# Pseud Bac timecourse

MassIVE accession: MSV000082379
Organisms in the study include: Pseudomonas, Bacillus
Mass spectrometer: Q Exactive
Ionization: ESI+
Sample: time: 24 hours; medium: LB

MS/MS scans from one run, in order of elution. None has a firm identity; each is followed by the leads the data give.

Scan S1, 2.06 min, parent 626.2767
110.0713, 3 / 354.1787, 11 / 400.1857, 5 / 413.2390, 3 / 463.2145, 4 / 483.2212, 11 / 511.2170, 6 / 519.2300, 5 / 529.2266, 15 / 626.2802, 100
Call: Tentatively beta-casochemotide-1, CC(C)C(NC(=O)C1CCCN1C(=O)C(N)Cc1ccc(O)cc1)C(=O)NC(CCC(=O)O)C(=O)N1CCCC1C(=O)O or a related isomer (C29H41N5O9, [M+Na]+). (p = 0.66).
Annotated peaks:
  110.0713 C5H8N3+
  413.2390 C19H33N4O6+
  483.2212 C23H32N4NaO6+
  529.2266 C24H34N4NaO8+ (C5H7NO lost)
  626.2802 C29H41N5NaO9+ precursor
Ranked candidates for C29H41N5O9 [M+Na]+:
  beta-casochemotide-1, CC(C)C(NC(=O)C1CCCN1C(=O)C(N)Cc1ccc(O)cc1)C(=O)NC(CCC(=O)O)C(=O)N1CCCC1C(=O)O, p=66%
  not listed, p=34%

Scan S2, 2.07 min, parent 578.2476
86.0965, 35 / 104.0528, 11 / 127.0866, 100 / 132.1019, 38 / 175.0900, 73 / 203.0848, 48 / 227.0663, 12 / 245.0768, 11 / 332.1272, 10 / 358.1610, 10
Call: Likely formula C23H39N5O10S ([M+H]+, ion C23H40N5O10S+). A better scan would help confirm this. (p = 0.83).
Annotated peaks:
  86.0965 C5H12N+
  104.0528 C4H10NS+
  127.0866 C6H11N2O+
  132.1019 C6H14NO2+
  175.0900 C7H15N2OS+
  227.0663 C9H11N2O5+
  245.0768 C9H13N2O6+
  332.1272 C13H22N3O5S+
  358.1610 C15H24N3O7+

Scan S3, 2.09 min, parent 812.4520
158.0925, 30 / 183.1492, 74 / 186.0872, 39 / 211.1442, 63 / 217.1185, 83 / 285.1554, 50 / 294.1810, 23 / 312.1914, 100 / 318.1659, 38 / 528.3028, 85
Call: Likely formula C36H61N9O12 ([M+H]+, ion C36H62N9O12+). (p = 0.83).
Annotated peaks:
  158.0925 C6H12N3O2+
  183.1492 C10H19N2O+
  186.0872 C7H12N3O3+
  211.1442 C11H19N2O2+
  217.1185 C9H17N2O4+
  294.1810 C15H24N3O3+
  312.1914 C15H26N3O4+
  318.1659 C13H24N3O6+

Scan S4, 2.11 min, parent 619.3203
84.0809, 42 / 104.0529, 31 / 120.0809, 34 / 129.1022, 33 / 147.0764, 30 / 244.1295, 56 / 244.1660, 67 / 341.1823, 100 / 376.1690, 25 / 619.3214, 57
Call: By mass alone: 147.0764 C5H11N2O3+, 129.1022 C6H13N2O+, 120.0809 C8H10N+, 84.0809 C5H10N+. Often a marker: 120.0809 (phenylalanine immonium), 84.0809 (lysine or pipecolate immonium); isomers are possible. No formula scored well. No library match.

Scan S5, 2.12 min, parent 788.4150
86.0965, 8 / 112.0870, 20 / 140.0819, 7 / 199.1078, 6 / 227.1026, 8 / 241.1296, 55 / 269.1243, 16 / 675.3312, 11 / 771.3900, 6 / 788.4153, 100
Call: Likely formula C33H57N9O13 ([M+H]+, ion C33H58N9O13+). (p = 0.85).
Annotated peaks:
  86.0965 C5H12N+
  112.0870 C5H10N3+
  140.0819 C6H10N3O+
  199.1078 C9H15N2O3+
  227.1026 C10H15N2O4+
  241.1296 C10H17N4O3+
  269.1243 C11H17N4O4+
  675.3312 C27H47N8O12+
  771.3900 C33H55N8O13+ (NH3 lost)
  788.4153 C33H58N9O13+ precursor
Ranked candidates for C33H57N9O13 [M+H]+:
  CC(C)CC(NC(=O)C(CCC(=O)O)NC(=O)C(CCC(=O)O)NC(=O)C(CC(C)C)NC(=O)C(CCC(=O)O)NC(=O)C(N)CCCN=C(N)N)C(=O)O, p=19%
  not listed, p=81%

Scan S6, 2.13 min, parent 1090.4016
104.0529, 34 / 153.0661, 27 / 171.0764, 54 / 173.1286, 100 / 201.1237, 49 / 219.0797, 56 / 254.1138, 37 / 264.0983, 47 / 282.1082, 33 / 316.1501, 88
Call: By mass alone: 173.1286 C8H17N2O2+, 171.0764 C7H11N2O3+, 153.0661 C7H9N2O2+. No formula scored well. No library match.

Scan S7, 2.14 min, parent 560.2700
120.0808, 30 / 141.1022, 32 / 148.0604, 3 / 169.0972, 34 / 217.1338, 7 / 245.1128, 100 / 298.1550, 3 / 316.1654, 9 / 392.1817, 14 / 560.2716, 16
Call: Likely CC(N)C(=O)N1CCCC1C(=O)NC(Cc1ccccc1)C(=O)N1CCCC1C(=O)NC(CCC(=O)O)C(=O)O or a close isomer (C27H37N5O8, [M+H]+). Class: Polypeptides. (p = 0.77).
Annotated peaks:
  120.0808 C8H10N+
  141.1022 C7H13N2O+
  169.0972 C8H13N2O2+
  217.1338 C13H17N2O+
  245.1128 C10H17N2O5+
  316.1654 C17H22N3O3+
  392.1817 C19H26N3O6+
  560.2716 C27H38N5O8+ precursor
Ranked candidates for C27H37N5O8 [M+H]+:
  CC(N)C(=O)N1CCCC1C(=O)NC(Cc1ccccc1)C(=O)N1CCCC1C(=O)NC(CCC(=O)O)C(=O)O, p=77%
  not listed, p=23%

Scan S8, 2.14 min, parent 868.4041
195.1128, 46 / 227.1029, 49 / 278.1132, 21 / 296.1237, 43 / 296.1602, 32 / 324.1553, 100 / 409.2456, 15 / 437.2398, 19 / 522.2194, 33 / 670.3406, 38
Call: Likely formula C37H57N9O15 ([M+H]+, ion C37H58N9O15+). (p = 0.81).
Annotated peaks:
  195.1128 C10H15N2O2+
  227.1029 C10H15N2O4+
  278.1132 C13H16N3O4+
  296.1237 C13H18N3O5+
  296.1602 C14H22N3O4+
  324.1553 C15H22N3O5+

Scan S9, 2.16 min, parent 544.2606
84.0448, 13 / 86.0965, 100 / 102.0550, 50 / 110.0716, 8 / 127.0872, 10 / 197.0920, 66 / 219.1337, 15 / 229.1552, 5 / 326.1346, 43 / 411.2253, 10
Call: Likely formula C23H37N5O10 ([M+H]+, ion C23H38N5O10+). (p = 0.71).
Annotated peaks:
  84.0448 C4H6NO+
  86.0965 C5H12N+
  102.0550 C4H8NO2+
  110.0716 C5H8N3+
  127.0872 C6H11N2O+
  197.0920 C9H13N2O3+
  219.1337 C9H19N2O4+
  229.1552 C11H21N2O3+
  326.1346 C14H20N3O6+

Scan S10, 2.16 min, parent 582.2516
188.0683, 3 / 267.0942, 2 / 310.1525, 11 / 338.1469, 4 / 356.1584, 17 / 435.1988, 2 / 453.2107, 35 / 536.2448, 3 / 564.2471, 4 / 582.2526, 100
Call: Likely CC(N)C(=O)N1CCCC1C(=O)NC(Cc1ccccc1)C(=O)N1CCCC1C(=O)NC(CCC(=O)O)C(=O)O or a close isomer (C27H37N5O8, [M+Na]+). (p = 0.74).
Annotated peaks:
  188.0683 C9H11NNaO2+
  310.1525 C16H21N3NaO2+
  356.1584 C17H23N3NaO4+
  453.2107 C22H30N4NaO5+
  582.2526 C27H37N5NaO8+ precursor
Ranked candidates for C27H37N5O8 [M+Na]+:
  CC(N)C(=O)N1CCCC1C(=O)NC(Cc1ccccc1)C(=O)N1CCCC1C(=O)NC(CCC(=O)O)C(=O)O, p=74%
  not listed, p=26%

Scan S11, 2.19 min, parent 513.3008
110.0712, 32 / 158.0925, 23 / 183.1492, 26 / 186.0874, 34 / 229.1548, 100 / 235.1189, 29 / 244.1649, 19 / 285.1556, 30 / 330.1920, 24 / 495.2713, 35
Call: Ion formula probably C23H41N6O7+. Another ion of the same compound would help confirm this. (p = 0.54).
Annotated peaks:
  110.0712 C5H8N3+
  158.0925 C6H12N3O2+
  183.1492 C10H19N2O+
  186.0874 C7H12N3O3+
  229.1548 C11H21N2O3+
  235.1189 C11H15N4O2+
  244.1649 C11H22N3O3+
  285.1556 C12H21N4O4+
  330.1920 C16H28NO6+

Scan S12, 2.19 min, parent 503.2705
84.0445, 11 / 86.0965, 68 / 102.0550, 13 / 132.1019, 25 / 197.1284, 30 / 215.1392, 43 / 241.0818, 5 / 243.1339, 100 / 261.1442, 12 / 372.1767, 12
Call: Tentatively CC(C)CC(N)C(=O)NC(CCC(=O)O)C(=O)NC(CCC(=O)O)C(=O)NC(CC(C)C)C(=O)O or a related isomer (C22H38N4O9, [M+H]+). Class: Polypeptides. (p = 0.52).
Annotated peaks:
  84.0445 C4H6NO+
  86.0965 C5H12N+
  102.0550 C4H8NO2+
  132.1019 C6H14NO2+
  197.1284 C10H17N2O2+
  215.1392 C10H19N2O3+
  241.0818 C10H13N2O5+
  243.1339 C11H19N2O4+
  261.1442 C11H21N2O5+
  372.1767 C16H26N3O7+
Ranked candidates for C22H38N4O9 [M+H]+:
  CC(C)CC(N)C(=O)NC(CCC(=O)O)C(=O)NC(CCC(=O)O)C(=O)NC(CC(C)C)C(=O)O, p=34%
  not listed, p=66%

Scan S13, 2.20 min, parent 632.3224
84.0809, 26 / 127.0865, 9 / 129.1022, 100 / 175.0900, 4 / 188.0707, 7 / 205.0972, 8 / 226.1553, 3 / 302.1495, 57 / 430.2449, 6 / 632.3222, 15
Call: Likely CSCCC(NC(=O)C(C)N)C(=O)NC(CCCCN)C(=O)N1CCCC1C(=O)NC(Cc1c[nH]c2ccccc12)C(=O)O or a close isomer (C30H45N7O6S, [M+H]+). (p = 0.71).
Annotated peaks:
  84.0809 C5H10N+
  127.0865 C6H11N2O+
  129.1022 C6H13N2O+
  175.0900 C7H15N2OS+
  205.0972 C11H13N2O2+
  632.3222 C30H46N7O6S+ precursor
Ranked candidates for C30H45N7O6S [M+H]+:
  CSCCC(NC(=O)C(C)N)C(=O)NC(CCCCN)C(=O)N1CCCC1C(=O)NC(Cc1c[nH]c2ccccc12)C(=O)O, p=71%
  not listed, p=29%

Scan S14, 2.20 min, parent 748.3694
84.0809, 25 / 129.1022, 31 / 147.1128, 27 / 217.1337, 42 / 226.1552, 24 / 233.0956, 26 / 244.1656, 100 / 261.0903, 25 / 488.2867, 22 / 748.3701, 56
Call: Likely CSCCC(NC(=O)C(N)CCC(=O)O)C(=O)N1CCCC1C(=O)NC(Cc1ccccc1)C(=O)N1CCCC1C(=O)NC(CCCCN)C(=O)O or a close isomer (C35H53N7O9S, [M+H]+). (p = 0.78).
Annotated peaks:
  84.0809 C5H10N+
  129.1022 C6H13N2O+
  147.1128 C6H15N2O2+
  217.1337 C13H17N2O+
  226.1552 C11H20N3O2+
  244.1656 C11H22N3O3+
  748.3701 C35H54N7O9S+ precursor
Ranked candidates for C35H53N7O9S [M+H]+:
  CSCCC(NC(=O)C(N)CCC(=O)O)C(=O)N1CCCC1C(=O)NC(Cc1ccccc1)C(=O)N1CCCC1C(=O)NC(CCCCN)C(=O)O, p=78%
  not listed, p=22%

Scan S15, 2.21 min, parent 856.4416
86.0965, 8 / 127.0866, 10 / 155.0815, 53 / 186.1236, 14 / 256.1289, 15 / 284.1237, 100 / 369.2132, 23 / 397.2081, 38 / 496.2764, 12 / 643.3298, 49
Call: Likely formula C37H61N9O14 ([M+H]+, ion C37H62N9O14+). (p = 0.81).
Annotated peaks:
  86.0965 C5H12N+
  127.0866 C6H11N2O+
  155.0815 C7H11N2O2+
  186.1236 C8H16N3O2+
  256.1289 C11H18N3O4+
  284.1237 C12H18N3O5+
  643.3298 C28H47N6O11+

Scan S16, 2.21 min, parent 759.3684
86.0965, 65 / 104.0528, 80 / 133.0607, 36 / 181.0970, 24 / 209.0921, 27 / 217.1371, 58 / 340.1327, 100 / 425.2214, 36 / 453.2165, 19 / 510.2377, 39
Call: Ion formula probably C32H55N8O11S+. (p = 0.64).
Annotated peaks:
  86.0965 C5H12N+
  104.0528 C4H10NS+
  133.0607 C4H9N2O3+
  217.1371 C10H21N2OS+
Ranked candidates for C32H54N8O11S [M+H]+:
  CSCCC(NC(=O)C1CCCN1C(=O)C(N)CCC(=O)O)C(=O)NC(CC(C)C)C(=O)NCC(=O)NC(C(=O)NC(CC(N)=O)C(=O)O)C(C)C (in silico), p=16%
  not listed, p=84%

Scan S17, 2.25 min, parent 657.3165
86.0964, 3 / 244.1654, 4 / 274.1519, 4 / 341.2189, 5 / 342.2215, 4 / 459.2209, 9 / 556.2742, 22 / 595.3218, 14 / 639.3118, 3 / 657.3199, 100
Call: By mass alone: 86.0964 C5H12N+. Often a marker: 86.0964 (leucine or isoleucine immonium); isomers are possible. No formula scored well. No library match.

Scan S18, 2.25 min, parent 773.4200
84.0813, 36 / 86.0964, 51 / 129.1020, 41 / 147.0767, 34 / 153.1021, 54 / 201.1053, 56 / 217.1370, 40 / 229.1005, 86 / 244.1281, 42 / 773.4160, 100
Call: Ion formula probably C33H58N9O12+. The selected precursor is its M+1 isotope peak. (p = 0.54)

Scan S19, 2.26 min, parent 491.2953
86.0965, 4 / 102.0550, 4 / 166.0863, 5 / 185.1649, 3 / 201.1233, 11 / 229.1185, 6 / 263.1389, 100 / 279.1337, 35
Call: Formula candidates: C27H43N2O4S+ 0.12. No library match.

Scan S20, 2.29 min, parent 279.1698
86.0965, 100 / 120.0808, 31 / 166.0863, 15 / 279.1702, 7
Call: Tentatively H-Leu-Phe-OH, CC(C)CC(N)C(=O)NC(Cc1ccccc1)C(=O)O or a related isomer (C15H22N2O3, [M+H]+). (p = 0.53).
Annotated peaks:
  86.0965 C5H12N+
  120.0808 C8H10N+
  166.0863 C9H12NO2+
  279.1702 C15H23N2O3+ precursor
Ranked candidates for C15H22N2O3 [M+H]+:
  H-Leu-Phe-OH, CC(C)CC(N)C(=O)NC(Cc1ccccc1)C(=O)O, p=53%
  H-Ile-Phe, CCC(C)C(N)C(=O)NC(Cc1ccccc1)C(=O)O, p=6%
  not listed, p=41%

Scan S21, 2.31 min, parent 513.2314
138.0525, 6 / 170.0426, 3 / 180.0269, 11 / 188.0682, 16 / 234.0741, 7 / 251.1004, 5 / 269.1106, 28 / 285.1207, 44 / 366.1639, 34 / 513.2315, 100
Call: Ion formula probably C24H34N4NaO7+. (p = 0.58).
Annotated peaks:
  138.0525 C5H9NNaO2+
  170.0426 C5H9NNaO4+
  180.0269 C6H7NNaO4+
  188.0682 C9H11NNaO2+
  234.0741 C10H13NNaO4+
  251.1004 C10H16N2NaO4+
  269.1106 C10H18N2NaO5+
  285.1207 C14H18N2NaO3+
  366.1639 C15H25N3NaO6+
  513.2315 C24H34N4NaO7+ precursor
Ranked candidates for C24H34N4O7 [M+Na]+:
  CC(C)C(N)C(=O)NC(CCC(=O)O)C(=O)N1CCCC1C(=O)NC(Cc1ccccc1)C(=O)O (in silico), p=20%
  not listed, p=80%

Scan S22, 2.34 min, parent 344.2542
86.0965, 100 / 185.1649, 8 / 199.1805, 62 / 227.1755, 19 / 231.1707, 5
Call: Tentatively Leu-Ile-Val, CCC(C)C(NC(=O)C(N)CC(C)C)C(=O)NC(C(=O)O)C(C)C or a related isomer (C17H33N3O4, [M+H]+). (p = 0.52).
Annotated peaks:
  86.0965 C5H12N+
  185.1649 C10H21N2O+
  199.1805 C11H23N2O+
  227.1755 C12H23N2O2+
  231.1707 C11H23N2O3+
Ranked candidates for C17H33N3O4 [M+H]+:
  Ile-Ile-Val, CCC(C)C(N)C(=O)NC(C(=O)NC(C(=O)O)C(C)C)C(C)CC, p=18%
  Leu-Ile-Val, CCC(C)C(NC(=O)C(N)CC(C)C)C(=O)NC(C(=O)O)C(C)C, p=7%
  Ile-Leu-Val, CCC(C)C(N)C(=O)NC(CC(C)C)C(=O)NC(C(=O)O)C(C)C, p=7%
  Leu-Leu-Val, CC(C)CC(N)C(=O)NC(CC(C)C)C(=O)NC(C(=O)O)C(C)C, p=5%
  not listed, p=63%

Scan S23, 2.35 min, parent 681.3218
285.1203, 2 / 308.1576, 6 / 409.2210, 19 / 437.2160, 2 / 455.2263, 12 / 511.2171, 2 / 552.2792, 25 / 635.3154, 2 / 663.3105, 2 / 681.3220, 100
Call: Tentatively CC(NC(=O)C(N)C(C)C)C(=O)N1CCCC1C(=O)NC(Cc1ccccc1)C(=O)N1CCCC1C(=O)NC(CCC(=O)O)C(=O)O or a related isomer (C32H46N6O9, [M+Na]+). (p = 0.51).
Annotated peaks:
  552.2792 C27H39N5NaO6+
  635.3154 C31H44N6NaO7+ (CH2O2 lost)
  663.3105 C32H44N6NaO8+ (H2O lost)
  681.3220 C32H46N6NaO9+ precursor
Ranked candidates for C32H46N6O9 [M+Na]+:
  CC(NC(=O)C(N)C(C)C)C(=O)N1CCCC1C(=O)NC(Cc1ccccc1)C(=O)N1CCCC1C(=O)NC(CCC(=O)O)C(=O)O, p=35%
  not listed, p=65%

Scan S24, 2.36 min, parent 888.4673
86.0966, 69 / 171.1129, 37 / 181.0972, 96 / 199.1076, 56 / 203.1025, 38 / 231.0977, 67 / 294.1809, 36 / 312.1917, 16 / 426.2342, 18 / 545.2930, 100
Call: Likely formula C38H65N9O15 ([M+H]+, ion C38H66N9O15+). (p = 0.80).
Annotated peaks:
  86.0966 C5H12N+
  171.1129 C8H15N2O2+
  181.0972 C9H13N2O2+
  199.1076 C9H15N2O3+
  203.1025 C8H15N2O4+
  231.0977 C9H15N2O5+
  294.1809 C15H24N3O3+
  312.1917 C15H26N3O4+

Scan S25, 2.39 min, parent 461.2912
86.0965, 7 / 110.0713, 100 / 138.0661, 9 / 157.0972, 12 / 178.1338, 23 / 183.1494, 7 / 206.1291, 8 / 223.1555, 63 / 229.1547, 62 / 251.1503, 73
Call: By mass alone: 157.0972 C7H13N2O2+, 138.0661 C6H8N3O+, 110.0713 C5H8N3+, 86.0965 C5H12N+. Often a marker: 110.0713 (histidine immonium); isomers are possible. No formula scored well. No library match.

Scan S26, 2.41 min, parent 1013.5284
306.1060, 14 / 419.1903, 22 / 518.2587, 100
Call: Ion formula probably C46H74N10NaO14+. (p = 0.53)

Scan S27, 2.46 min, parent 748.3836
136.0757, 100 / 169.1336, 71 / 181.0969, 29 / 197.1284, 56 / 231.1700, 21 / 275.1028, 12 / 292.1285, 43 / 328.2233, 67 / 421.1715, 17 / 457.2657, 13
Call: Tentatively CC(C)CC(NC(=O)C(NC(=O)C1CCCN1C(=O)C(CCC(=O)O)NC(=O)C(CCC(N)=O)NC(=O)C(N)Cc1ccc(O)cc1)C(C)C)C(=O)O or a related isomer (C35H53N7O11, [M+H]+). (p = 0.52).
Annotated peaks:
  136.0757 C8H10NO+
  169.1336 C9H17N2O+
  181.0969 C9H13N2O2+
  197.1284 C10H17N2O2+
  231.1700 C11H23N2O3+
  275.1028 C14H15N2O4+
  292.1285 C14H18N3O4+
Ranked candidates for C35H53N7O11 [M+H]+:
  CC(C)CC(NC(=O)C(NC(=O)C1CCCN1C(=O)C(CCC(=O)O)NC(=O)C(CCC(N)=O)NC(=O)C(N)Cc1ccc(O)cc1)C(C)C)C(=O)O, p=37%
  not listed, p=63%

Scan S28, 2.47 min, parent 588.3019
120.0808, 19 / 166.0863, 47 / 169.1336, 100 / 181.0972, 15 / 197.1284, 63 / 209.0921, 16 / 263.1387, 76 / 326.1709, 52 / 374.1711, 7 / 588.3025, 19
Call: Likely CC(C)C(NC(=O)C1CCCN1)C(=O)NC(CCC(=O)O)C(=O)N1CCCC1C(=O)NC(Cc1ccccc1)C(=O)O or a close isomer (C29H41N5O8, [M+H]+). (p = 0.79).
Annotated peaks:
  120.0808 C8H10N+
  166.0863 C9H12NO2+
  169.1336 C9H17N2O+
  181.0972 C9H13N2O2+
  197.1284 C10H17N2O2+
  209.0921 C10H13N2O3+
  263.1387 C14H19N2O3+
  326.1709 C15H24N3O5+
  374.1711 C19H24N3O5+
  588.3025 C29H42N5O8+ precursor
Ranked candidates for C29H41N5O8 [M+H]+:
  CC(C)C(NC(=O)C1CCCN1)C(=O)NC(CCC(=O)O)C(=O)N1CCCC1C(=O)NC(Cc1ccccc1)C(=O)O, p=79%
  not listed, p=21%

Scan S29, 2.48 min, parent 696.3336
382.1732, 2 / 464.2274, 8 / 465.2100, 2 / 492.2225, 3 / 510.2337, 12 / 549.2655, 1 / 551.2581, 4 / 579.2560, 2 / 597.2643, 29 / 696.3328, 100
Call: Tentatively CC(C)C(NC(=O)C(CO)NC(=O)C(CCC(N)=O)NC(=O)C1CCCN1C(=O)C1CCCN1C(=O)C(N)Cc1ccccc1)C(=O)O or a related isomer (C32H47N7O9, [M+Na]+). (p = 0.63).
Annotated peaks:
  551.2581 C26H36N6NaO6+
  597.2643 C27H38N6NaO8+ (C5H9NO lost)
  696.3328 C32H47N7NaO9+ precursor
Ranked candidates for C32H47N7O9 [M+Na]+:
  CC(C)C(NC(=O)C(CO)NC(=O)C(CCC(N)=O)NC(=O)C1CCCN1C(=O)C1CCCN1C(=O)C(N)Cc1ccccc1)C(=O)O, p=63%
  not listed, p=37%

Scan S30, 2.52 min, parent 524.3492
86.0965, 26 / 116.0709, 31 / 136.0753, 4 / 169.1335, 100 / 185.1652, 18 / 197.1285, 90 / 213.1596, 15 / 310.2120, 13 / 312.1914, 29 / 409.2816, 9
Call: By mass alone: 169.1335 C9H17N2O+, 116.0709 C5H10NO2+, 86.0965 C5H12N+. Often a marker: 86.0965 (leucine or isoleucine immonium); isomers are possible. Formula candidates: C31H46N3O4+ 0.14. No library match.

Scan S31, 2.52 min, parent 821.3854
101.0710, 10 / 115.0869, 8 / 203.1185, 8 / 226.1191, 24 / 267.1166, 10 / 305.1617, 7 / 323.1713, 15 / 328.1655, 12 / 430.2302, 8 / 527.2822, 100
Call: By mass alone: 115.0869 C5H11N2O+, 101.0710 C4H9N2O+. No formula scored well. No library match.

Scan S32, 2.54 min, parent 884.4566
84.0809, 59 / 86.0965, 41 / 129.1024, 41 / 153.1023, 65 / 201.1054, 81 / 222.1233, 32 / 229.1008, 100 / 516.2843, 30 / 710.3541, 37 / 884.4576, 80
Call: By mass alone: 153.1023 C8H13N2O+, 129.1024 C6H13N2O+, 86.0965 C5H12N+, 84.0809 C5H10N+. Often a marker: 86.0965 (leucine or isoleucine immonium), 84.0809 (lysine or pipecolate immonium); isomers are possible. No formula scored well. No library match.

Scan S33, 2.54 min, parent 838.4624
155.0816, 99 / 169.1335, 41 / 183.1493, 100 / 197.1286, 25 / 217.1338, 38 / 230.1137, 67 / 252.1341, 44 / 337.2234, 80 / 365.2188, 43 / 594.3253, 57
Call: By mass alone: 169.1335 C9H17N2O+, 155.0816 C7H11N2O2+. No formula scored well. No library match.

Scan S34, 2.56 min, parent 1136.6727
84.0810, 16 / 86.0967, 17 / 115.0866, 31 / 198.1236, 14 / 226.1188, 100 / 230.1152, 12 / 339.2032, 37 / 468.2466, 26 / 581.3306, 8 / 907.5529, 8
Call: By mass alone: 115.0866 C5H11N2O+, 86.0967 C5H12N+, 84.0810 C5H10N+. Often a marker: 86.0967 (leucine or isoleucine immonium), 84.0810 (lysine or pipecolate immonium); isomers are possible. No formula scored well. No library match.
